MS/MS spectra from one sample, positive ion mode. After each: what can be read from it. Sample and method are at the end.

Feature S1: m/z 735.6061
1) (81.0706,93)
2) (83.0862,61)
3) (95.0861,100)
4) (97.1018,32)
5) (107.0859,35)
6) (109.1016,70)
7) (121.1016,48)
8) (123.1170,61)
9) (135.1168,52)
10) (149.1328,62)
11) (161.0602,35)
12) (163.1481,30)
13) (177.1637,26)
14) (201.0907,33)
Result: Fragments with one fitting formula: 149.1328 C11H17+, 123.1170 C9H15+, 121.1016 C9H13+, 109.1016 C8H13+, 107.0859 C8H11+, 97.1018 C7H13+, 95.0861 C7H11+, 83.0862 C6H11+, 81.0706 C6H9+. RT = 34.0 min

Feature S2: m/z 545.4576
1) (69.0708,26) C5H9+
2) (81.0706,100) C6H9+
3) (95.0861,44) C7H11+
4) (107.0861,16) C8H11+
5) (109.1016,32) C8H13+
6) (121.1016,26) C9H13+
7) (123.1172,24) C9H15+
8) (135.1171,16) C10H15+
9) (137.1326,22) C10H17+
10) (147.1167,11) C11H15+
11) (149.1327,20) C11H17+
12) (159.1169,13) C12H15+
13) (163.1481,11) C12H19+
14) (177.1638,10) C13H21+
Result: Ion formula probably C35H61O4+. (p = 0.70). RT = 34.5 min

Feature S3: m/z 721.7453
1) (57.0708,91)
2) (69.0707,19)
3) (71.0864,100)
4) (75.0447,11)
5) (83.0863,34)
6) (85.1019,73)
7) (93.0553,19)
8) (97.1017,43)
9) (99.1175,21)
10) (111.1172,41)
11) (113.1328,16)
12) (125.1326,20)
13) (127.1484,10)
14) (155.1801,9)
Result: Fragments with one fitting formula: 155.1801 C11H23+, 127.1484 C9H19+, 125.1326 C9H17+, 113.1328 C8H17+, 111.1172 C8H15+, 99.1175 C7H15+, 97.1017 C7H13+, 93.0553 C3H9O3+, 85.1019 C6H13+, 83.0863 C6H11+, 75.0447 C3H7O2+, 71.0864 C5H11+, 69.0707 C5H9+. RT = 34.1 min

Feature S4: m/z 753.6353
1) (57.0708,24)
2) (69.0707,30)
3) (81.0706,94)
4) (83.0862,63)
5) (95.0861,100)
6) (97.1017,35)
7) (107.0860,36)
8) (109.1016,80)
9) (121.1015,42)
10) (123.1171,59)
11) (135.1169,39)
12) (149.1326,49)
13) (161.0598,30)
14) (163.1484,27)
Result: Fragments with one fitting formula: 123.1171 C9H15+, 121.1015 C9H13+, 109.1016 C8H13+, 107.0860 C8H11+, 97.1017 C7H13+, 95.0861 C7H11+, 83.0862 C6H11+, 81.0706 C6H9+. RT = 34.1 min

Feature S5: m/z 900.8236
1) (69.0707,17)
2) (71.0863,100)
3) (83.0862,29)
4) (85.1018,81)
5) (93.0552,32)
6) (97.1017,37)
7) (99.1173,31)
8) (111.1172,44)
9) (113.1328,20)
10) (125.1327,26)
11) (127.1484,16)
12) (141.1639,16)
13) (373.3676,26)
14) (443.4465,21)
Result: Fragments with one fitting formula: 127.1484 C9H19+, 125.1327 C9H17+, 113.1328 C8H17+, 111.1172 C8H15+, 99.1173 C7H15+, 97.1017 C7H13+, 93.0552 C3H9O3+, 85.1018 C6H13+, 83.0862 C6H11+, 71.0863 C5H11+. RT = 34.4 min

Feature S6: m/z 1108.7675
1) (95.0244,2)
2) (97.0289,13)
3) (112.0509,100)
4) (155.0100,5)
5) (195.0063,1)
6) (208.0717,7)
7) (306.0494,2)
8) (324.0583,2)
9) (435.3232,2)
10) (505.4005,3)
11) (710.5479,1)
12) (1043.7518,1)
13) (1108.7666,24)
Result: Fragments with one fitting formula: 112.0509 C4H6N3O+, 97.0289 C5H5O2+. RT = 34.8 min

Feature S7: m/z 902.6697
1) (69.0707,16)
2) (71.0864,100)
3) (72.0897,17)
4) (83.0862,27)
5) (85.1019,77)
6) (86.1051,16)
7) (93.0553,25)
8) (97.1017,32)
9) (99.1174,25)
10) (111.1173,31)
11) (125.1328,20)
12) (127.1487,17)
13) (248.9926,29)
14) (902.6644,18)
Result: Ion formula probably C47H99O11P2+. The selected precursor is its M+1 isotope peak. (p = 0.69). RT = 34.1 min

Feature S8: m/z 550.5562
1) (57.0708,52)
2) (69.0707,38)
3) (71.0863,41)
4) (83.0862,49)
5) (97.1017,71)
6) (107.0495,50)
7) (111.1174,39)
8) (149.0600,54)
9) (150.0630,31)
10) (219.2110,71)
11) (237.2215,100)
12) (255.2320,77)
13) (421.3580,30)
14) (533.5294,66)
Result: Fragments with one fitting formula: 111.1174 C8H15+, 107.0495 C7H7O+, 97.1017 C7H13+, 83.0862 C6H11+, 71.0863 C5H11+, 69.0707 C5H9+. RT = 34.1 min

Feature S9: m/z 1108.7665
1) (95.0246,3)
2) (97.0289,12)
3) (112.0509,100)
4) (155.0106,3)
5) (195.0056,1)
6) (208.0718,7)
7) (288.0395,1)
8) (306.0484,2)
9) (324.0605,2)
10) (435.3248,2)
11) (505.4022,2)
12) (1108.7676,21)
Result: Fragments with one fitting formula: 112.0509 C4H6N3O+, 97.0289 C5H5O2+. RT = 34.1 min

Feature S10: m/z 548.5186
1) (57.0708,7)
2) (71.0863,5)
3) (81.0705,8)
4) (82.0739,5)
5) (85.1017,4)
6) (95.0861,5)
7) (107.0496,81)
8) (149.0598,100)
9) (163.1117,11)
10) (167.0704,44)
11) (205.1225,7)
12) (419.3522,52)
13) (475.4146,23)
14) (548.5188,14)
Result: Fragments with one fitting formula: 107.0496 C7H7O+, 81.0705 C6H9+, 71.0863 C5H11+. RT = 34.0 min

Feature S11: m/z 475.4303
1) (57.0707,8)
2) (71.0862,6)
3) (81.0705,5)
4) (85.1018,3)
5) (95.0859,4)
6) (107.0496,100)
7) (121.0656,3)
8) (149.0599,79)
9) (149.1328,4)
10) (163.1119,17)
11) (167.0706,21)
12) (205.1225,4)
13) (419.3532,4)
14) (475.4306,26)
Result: Fragments with one fitting formula: 107.0496 C7H7O+, 71.0862 C5H11+. RT = 34.0 min

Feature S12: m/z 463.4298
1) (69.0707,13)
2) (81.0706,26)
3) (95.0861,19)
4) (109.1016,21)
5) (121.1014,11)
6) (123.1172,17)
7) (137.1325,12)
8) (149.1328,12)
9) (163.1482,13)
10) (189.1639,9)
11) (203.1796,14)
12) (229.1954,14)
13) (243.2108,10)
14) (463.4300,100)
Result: Tentative formulas, best first: C34H55+ (score 0.47, explains 46%). Fragments with one fitting formula: 149.1328 C11H17+, 123.1172 C9H15+, 121.1014 C9H13+, 109.1016 C8H13+, 95.0861 C7H11+, 81.0706 C6H9+, 69.0707 C5H9+. RT = 34.2 min

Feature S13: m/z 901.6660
1) (69.0707,16) C5H9+
2) (71.0864,100) C5H11+
3) (83.0862,24) C6H11+
4) (85.1019,77) C6H13+
5) (93.0553,25) C3H9O3+
6) (97.1017,33) C7H13+
7) (99.1174,27) C7H15+
8) (111.1172,38) C8H15+
9) (113.1329,19) C8H17+
10) (125.1328,22) C9H17+
11) (127.1484,15) C9H19+
12) (248.9925,19)
13) (373.3676,17)
14) (901.6664,13) precursor
Result: Ion C47H99O11P2+, likely [M+H]+ of C47H98O11P2; structure open. (p = 0.71). RT = 34.1 min.
Structure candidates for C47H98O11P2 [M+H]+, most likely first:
0.19 PGP-Me, COP(=O)(O)OCC(O)COP(=O)(O)OCC(COCCC(C)CCCC(C)CCCC(C)CCCC(C)C)OCCC(C)CCCC(C)CCCC(C)CCCC(C)C
0.81 something else

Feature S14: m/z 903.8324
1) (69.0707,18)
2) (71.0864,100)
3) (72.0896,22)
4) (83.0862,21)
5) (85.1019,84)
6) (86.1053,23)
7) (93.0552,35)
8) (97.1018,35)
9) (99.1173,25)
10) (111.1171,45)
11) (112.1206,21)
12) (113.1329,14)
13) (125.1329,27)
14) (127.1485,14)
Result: Fragments with one fitting formula: 127.1485 C9H19+, 125.1329 C9H17+, 113.1329 C8H17+, 111.1171 C8H15+, 99.1173 C7H15+, 97.1018 C7H13+, 93.0552 C3H9O3+, 85.1019 C6H13+, 83.0862 C6H11+, 69.0707 C5H9+. RT = 34.2 min

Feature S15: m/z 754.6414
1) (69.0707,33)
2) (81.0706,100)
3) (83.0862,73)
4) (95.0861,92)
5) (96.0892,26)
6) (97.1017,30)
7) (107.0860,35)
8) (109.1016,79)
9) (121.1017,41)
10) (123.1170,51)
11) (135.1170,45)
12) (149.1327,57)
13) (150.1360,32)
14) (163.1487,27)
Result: Fragments with one fitting formula: 163.1487 C12H19+, 149.1327 C11H17+, 135.1170 C10H15+, 123.1170 C9H15+, 121.1017 C9H13+, 109.1016 C8H13+, 107.0860 C8H11+, 97.1017 C7H13+, 95.0861 C7H11+, 83.0862 C6H11+, 81.0706 C6H9+, 69.0707 C5H9+. RT = 34.3 min

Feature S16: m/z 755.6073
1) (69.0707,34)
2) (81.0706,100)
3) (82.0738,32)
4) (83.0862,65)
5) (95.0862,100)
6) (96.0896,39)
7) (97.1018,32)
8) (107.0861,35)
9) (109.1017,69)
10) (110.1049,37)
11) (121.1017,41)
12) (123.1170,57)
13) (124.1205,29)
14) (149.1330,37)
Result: Fragments with one fitting formula: 149.1330 C11H17+, 123.1170 C9H15+, 121.1017 C9H13+, 109.1017 C8H13+, 107.0861 C8H11+, 97.1018 C7H13+, 95.0862 C7H11+, 83.0862 C6H11+, 81.0706 C6H9+. RT = 34.1 min

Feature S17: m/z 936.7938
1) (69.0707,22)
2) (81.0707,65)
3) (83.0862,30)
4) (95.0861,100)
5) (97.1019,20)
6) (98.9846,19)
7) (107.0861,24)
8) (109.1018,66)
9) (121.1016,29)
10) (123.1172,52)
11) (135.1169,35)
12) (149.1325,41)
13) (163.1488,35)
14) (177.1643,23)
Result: Fragments with one fitting formula: 163.1488 C12H19+, 123.1172 C9H15+, 121.1016 C9H13+, 109.1018 C8H13+, 107.0861 C8H11+, 97.1019 C7H13+, 95.0861 C7H11+, 83.0862 C6H11+, 81.0707 C6H9+. RT = 34.4 min

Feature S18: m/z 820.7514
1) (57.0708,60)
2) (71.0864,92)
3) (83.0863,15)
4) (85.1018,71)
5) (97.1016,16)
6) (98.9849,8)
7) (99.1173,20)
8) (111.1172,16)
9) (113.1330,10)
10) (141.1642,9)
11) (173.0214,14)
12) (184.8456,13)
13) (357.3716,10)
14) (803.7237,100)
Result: Fragments with one fitting formula: 141.1642 C10H21+, 113.1330 C8H17+, 111.1172 C8H15+, 99.1173 C7H15+, 97.1016 C7H13+, 85.1018 C6H13+, 83.0863 C6H11+. RT = 34.0 min

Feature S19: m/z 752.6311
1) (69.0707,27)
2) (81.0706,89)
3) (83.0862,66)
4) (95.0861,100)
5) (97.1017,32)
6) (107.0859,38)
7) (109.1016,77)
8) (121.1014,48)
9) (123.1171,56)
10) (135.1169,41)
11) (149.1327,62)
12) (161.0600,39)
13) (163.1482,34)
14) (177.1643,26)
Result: Fragments with one fitting formula: 123.1171 C9H15+, 121.1014 C9H13+, 109.1016 C8H13+, 107.0859 C8H11+, 97.1017 C7H13+, 95.0861 C7H11+, 83.0862 C6H11+, 81.0706 C6H9+, 69.0707 C5H9+. RT = 34.1 min

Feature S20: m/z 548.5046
1) (57.0708,6) C4H9+
2) (71.0863,4) C5H11+
3) (85.1019,4)
4) (99.1176,1)
5) (107.0496,84) C7H7O+
6) (121.0653,2)
7) (149.0599,100) C9H9O2+
8) (163.1118,11) C11H15O+
9) (167.0704,41) C9H11O3+
10) (205.1228,6) C13H17O2+
11) (219.1746,3)
12) (419.3523,59)
13) (475.4150,26)
Result: [M+NH4]+ of C35H62O3; probably Irganox 1076, CCCCCCCCCCCCCCCCCCOC(=O)CCc1cc(C(C)(C)C)c(O)c(C(C)(C)C)c1 or a near isomer. Class: Fatty Acyls. (p = 0.73). RT = 34.8 min.
Structure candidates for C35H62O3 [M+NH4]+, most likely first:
0.73 Irganox 1076, CCCCCCCCCCCCCCCCCCOC(=O)CCc1cc(C(C)(C)C)c(O)c(C(C)(C)C)c1
0.05 octadecyl 3-(2,3-ditert-butyl-4-hydroxyphenyl)propanoate, CCCCCCCCCCCCCCCCCCOC(=O)CCc1ccc(O)c(C(C)(C)C)c1C(C)(C)C
0.22 something else

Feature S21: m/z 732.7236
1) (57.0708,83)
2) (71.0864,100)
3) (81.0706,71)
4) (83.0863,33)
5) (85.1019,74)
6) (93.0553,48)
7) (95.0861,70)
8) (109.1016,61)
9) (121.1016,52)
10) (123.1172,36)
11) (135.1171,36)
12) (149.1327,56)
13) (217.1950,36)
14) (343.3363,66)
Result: Fragments with one fitting formula: 149.1327 C11H17+, 135.1171 C10H15+, 123.1172 C9H15+, 121.1016 C9H13+, 109.1016 C8H13+, 95.0861 C7H11+, 93.0553 C3H9O3+, 85.1019 C6H13+, 83.0863 C6H11+, 81.0706 C6H9+. RT = 34.3 min

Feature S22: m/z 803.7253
1) (57.0708,86) C4H9+
2) (71.0863,100) C5H11+
3) (83.0861,13) C6H11+
4) (85.1018,84) C6H13+
5) (97.1017,16) C7H13+
6) (98.9847,11) H4O4P+
7) (99.1173,23) C7H15+
8) (111.1172,17) C8H15+
9) (113.1328,14) C8H17+
10) (127.1485,11) C9H19+
11) (141.1639,9) C10H21+
12) (173.0211,12) C3H10O6P+
13) (523.4135,13) C28H60O6P+
14) (803.7258,44) precursor
Result: Ion formula probably C48H100O6P+. (p = 0.56). RT = 34.3 min

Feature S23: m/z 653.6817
1) (57.0708,83) C4H9+
2) (71.0864,100) C5H11+
3) (75.0449,9) C3H7O2+
4) (83.0862,5) C6H11+
5) (85.1019,78) C6H13+
6) (93.0553,21) C3H9O3+
7) (97.1018,6) C7H13+
8) (99.1174,19) C7H15+
9) (111.1173,6) C8H15+
10) (113.1329,12) C8H17+
11) (127.1484,9) C9H19+
12) (141.1640,7) C10H21+
13) (155.1795,5) C11H23+
14) (373.3681,11)
Result: Tentatively Archaeol, CC(C)CCCC(C)CCCC(C)CCCC(C)CCOCC(CO)OCCC(C)CCCC(C)CCCC(C)CCCC(C)C or a related isomer (C43H88O3, [M+H]+). Class: Prenol lipids. (p = 0.52). RT = 35.0 min.
Structure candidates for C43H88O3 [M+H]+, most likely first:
0.38 Archaeol, CC(C)CCCC(C)CCCC(C)CCCC(C)CCOCC(CO)OCCC(C)CCCC(C)CCCC(C)CCCC(C)C
0.07 1,3-bis(3,7,11,15-tetramethylhexadecoxy)propan-2-ol, CC(C)CCCC(C)CCCC(C)CCCC(C)CCOCC(O)COCCC(C)CCCC(C)CCCC(C)CCCC(C)C
0.55 something else

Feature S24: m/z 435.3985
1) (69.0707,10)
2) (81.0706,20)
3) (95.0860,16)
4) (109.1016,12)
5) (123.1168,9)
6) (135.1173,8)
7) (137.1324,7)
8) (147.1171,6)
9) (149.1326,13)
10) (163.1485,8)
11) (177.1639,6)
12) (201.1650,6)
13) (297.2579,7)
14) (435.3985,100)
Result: Fragments with one fitting formula: 163.1485 C12H19+, 147.1171 C11H15+, 135.1173 C10H15+, 109.1016 C8H13+, 95.0860 C7H11+, 81.0706 C6H9+. RT = 34.0 min

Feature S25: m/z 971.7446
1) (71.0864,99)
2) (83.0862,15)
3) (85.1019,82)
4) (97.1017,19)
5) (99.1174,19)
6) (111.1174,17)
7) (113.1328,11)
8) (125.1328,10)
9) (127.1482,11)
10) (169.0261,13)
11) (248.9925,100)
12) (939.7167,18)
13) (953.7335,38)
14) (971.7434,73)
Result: Fragments with one fitting formula: 127.1482 C9H19+, 125.1328 C9H17+, 113.1328 C8H17+, 111.1174 C8H15+, 99.1174 C7H15+, 97.1017 C7H13+, 85.1019 C6H13+, 83.0862 C6H11+, 71.0864 C5H11+. RT = 34.4 min

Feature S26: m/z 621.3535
1) (57.0708,11) C4H9+
2) (71.0863,21) C5H11+
3) (85.1017,20) C6H13+
4) (113.0004,8) CH6O4P+
5) (155.0105,24) C3H8O5P+
6) (169.0264,35) C4H10O5P+
7) (185.2299,16)
8) (230.9807,6)
9) (234.9774,12) C3H9O8P2+
10) (248.9925,100)
11) (267.0036,11) C4H13O9P2+
12) (517.8534,6)
13) (603.3403,12)
14) (621.3512,17) precursor
Result: Ion C27H59O11P2+, likely [M+H]+ of C27H58O11P2; structure open. (p = 0.91). RT = 35.0 min

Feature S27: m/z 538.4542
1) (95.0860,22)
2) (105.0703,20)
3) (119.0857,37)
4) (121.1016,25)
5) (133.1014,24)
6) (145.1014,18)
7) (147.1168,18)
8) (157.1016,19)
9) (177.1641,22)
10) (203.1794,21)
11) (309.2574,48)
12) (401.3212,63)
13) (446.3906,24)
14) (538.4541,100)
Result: Fragments with one fitting formula: 157.1016 C12H13+, 133.1014 C10H13+, 121.1016 C9H13+, 119.0857 C9H11+, 105.0703 C8H9+, 95.0860 C7H11+. RT = 34.2 min

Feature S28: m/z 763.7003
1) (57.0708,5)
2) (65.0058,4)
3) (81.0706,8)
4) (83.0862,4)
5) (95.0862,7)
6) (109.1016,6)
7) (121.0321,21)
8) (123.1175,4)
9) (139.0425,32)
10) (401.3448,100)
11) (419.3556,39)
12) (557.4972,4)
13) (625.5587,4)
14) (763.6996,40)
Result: Fragments with one fitting formula: 109.1016 C8H13+, 95.0862 C7H11+, 81.0706 C6H9+. RT = 34.8 min

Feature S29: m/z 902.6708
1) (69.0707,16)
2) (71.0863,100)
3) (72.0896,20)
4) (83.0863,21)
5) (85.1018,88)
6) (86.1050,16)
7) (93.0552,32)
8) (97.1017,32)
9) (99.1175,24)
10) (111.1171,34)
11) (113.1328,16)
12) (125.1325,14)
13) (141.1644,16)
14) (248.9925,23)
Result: Ion formula probably C47H99O11P2+. The selected precursor is its M+1 isotope peak. (p = 0.69). RT = 34.7 min

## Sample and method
Organism: Halapricum desulfurican
MS platform: Q Exactive
Study design: Intact polar lipids of haloarchaea isolated from hypersaline lakes were profiled by LC-MS/MS. Each species or strain was run once, so the design compares organisms without replicates.
Material: archaeal cells, intact polar lipids
Strain: HSR12-1
Study: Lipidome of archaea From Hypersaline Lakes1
